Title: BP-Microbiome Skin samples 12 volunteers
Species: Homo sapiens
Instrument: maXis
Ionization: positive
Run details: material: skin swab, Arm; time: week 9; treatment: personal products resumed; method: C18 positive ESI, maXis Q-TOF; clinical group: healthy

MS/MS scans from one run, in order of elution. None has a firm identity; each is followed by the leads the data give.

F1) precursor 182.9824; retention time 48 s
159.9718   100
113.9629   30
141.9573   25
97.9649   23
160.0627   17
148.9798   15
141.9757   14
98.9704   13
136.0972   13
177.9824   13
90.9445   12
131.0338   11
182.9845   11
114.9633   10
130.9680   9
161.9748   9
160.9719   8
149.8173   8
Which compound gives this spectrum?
Likely inorganic or metal-containing ion. Estimated probability 0.80.

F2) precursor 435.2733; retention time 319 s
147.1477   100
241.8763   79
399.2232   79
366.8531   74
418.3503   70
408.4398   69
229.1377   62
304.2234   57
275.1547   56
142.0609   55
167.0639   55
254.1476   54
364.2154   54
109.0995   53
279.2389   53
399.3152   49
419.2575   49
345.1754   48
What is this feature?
By mass alone: 147.1477 C7H19N2O+. No confident formula. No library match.

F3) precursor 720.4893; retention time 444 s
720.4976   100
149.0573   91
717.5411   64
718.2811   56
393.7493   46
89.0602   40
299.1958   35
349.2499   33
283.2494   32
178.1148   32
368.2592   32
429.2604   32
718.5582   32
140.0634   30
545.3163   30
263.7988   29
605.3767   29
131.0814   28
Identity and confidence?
By mass alone: 89.0602 C4H9O2+. Commonly read as 89.0602 (polyethylene glycol unit), though other structures fit. No confident formula. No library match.

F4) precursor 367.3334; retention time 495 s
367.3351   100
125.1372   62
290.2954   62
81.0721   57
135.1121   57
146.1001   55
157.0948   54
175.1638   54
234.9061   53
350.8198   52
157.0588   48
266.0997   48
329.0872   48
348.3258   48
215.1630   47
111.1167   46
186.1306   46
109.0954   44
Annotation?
Ion formula probably C27H43+. A better scan would help confirm this. Much of the strong signal is not assigned to this ion.

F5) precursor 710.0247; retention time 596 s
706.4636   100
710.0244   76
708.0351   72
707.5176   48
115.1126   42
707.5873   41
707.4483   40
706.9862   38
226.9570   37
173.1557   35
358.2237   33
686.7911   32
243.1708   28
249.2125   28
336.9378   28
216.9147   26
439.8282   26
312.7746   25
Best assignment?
By mass alone: 115.1126 C7H15O+. No confident formula. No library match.
